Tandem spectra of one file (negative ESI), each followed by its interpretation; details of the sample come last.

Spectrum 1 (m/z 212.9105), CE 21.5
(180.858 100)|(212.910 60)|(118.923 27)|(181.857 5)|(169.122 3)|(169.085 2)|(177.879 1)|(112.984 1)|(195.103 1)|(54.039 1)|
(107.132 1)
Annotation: Likely inorganic or metal-containing ion. Estimated probability 0.80. The spectrum may be mixed. Elutes at 38.2 min.

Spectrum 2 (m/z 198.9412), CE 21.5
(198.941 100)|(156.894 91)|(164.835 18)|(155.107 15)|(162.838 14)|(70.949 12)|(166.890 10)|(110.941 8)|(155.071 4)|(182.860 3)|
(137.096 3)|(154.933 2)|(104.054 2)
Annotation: Likely inorganic or metal-containing ion. Estimated probability 0.80. Elutes at 38.3 min.

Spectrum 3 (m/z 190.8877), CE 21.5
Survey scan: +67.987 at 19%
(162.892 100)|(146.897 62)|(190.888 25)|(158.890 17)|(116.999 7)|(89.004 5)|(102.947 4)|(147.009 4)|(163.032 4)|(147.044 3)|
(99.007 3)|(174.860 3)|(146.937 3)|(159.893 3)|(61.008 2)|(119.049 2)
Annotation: Likely inorganic or metal-containing ion. Estimated probability 0.80. Elutes at 38.2 min.

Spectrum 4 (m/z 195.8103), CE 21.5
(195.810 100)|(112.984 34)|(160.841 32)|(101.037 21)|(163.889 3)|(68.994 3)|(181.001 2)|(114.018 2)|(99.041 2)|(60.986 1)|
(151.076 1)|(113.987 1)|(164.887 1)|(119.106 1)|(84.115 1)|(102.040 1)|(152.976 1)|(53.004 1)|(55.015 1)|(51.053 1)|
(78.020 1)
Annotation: Likely inorganic or metal-containing ion. Estimated probability 0.80. Elutes at 38.2 min.

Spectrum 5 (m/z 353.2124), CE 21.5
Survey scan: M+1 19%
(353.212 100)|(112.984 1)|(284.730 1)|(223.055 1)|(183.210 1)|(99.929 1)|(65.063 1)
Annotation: Best ion formula, uncertain: C23H29O3-. This scan alone may not settle the call. Elutes at 38.2 min.

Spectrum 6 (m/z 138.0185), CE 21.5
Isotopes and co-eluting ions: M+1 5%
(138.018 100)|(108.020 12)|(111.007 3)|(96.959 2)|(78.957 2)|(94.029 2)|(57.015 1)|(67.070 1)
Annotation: Likely inorganic or metal-containing ion. This scan alone may not settle the call. Estimated probability 0.78. Elutes at 38.2 min.

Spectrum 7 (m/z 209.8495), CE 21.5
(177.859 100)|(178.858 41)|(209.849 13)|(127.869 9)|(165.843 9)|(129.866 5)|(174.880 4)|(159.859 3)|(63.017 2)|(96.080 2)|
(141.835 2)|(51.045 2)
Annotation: Likely inorganic or metal-containing ion. Estimated probability 0.80. Elutes at 38.2 min.

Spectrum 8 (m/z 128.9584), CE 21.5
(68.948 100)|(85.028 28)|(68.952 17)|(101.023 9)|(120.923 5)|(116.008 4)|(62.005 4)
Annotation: Likely inorganic or metal-containing ion. Estimated probability 0.80. The spectrum may be mixed. Elutes at 38.3 min.

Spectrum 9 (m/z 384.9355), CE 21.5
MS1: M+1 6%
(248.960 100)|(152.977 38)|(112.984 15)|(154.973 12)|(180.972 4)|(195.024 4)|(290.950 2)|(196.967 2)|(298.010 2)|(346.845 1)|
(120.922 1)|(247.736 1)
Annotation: Likely inorganic or metal-containing ion. Estimated probability 0.80. Elutes at 38.2 min.

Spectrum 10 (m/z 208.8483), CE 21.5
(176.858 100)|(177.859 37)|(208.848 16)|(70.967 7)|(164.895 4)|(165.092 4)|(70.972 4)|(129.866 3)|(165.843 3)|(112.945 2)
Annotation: Likely inorganic or metal-containing ion. Estimated probability 0.80. Elutes at 38.2 min.

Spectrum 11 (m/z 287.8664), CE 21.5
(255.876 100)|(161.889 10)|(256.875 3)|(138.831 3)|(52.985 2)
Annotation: Likely inorganic or metal-containing ion. This scan alone may not settle the call. Estimated probability 0.78. Elutes at 38.2 min.

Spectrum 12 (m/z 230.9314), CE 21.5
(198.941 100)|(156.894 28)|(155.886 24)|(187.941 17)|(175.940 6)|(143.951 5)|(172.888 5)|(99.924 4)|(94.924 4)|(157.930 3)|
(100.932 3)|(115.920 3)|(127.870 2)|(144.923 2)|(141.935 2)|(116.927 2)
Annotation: Likely inorganic or metal-containing ion. Estimated probability 0.80. Elutes at 38.3 min.

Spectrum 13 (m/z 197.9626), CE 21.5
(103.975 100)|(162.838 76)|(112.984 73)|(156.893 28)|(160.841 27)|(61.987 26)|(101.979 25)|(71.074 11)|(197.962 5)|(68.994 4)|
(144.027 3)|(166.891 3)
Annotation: Likely inorganic or metal-containing ion. Estimated probability 0.80. The spectrum may be mixed. Elutes at 38.3 min.

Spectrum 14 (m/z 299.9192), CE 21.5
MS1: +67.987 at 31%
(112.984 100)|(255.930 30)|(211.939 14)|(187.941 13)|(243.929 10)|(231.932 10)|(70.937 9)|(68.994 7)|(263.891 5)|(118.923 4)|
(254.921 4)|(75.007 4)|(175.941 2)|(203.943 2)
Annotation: Likely inorganic or metal-containing ion. Estimated probability 0.80. Elutes at 38.3 min.

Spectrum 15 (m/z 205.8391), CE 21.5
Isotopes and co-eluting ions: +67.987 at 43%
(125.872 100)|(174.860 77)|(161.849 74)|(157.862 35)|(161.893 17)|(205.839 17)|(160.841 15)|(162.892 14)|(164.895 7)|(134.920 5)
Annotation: Likely inorganic or metal-containing ion. Estimated probability 0.80. Elutes at 38.3 min.

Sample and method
Sample origin: Solanum lycopersicum
Acquired on: Thermo Q Exactive Plus Orbitrap
Preparation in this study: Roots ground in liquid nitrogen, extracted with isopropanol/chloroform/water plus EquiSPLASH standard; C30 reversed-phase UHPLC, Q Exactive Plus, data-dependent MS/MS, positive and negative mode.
Material: roots
Treatment: hypoxia (48 h waterlogging)
Extract: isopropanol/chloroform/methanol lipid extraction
Strain: Moneymaker
Method: C30 reversed phase, negative mode
Title: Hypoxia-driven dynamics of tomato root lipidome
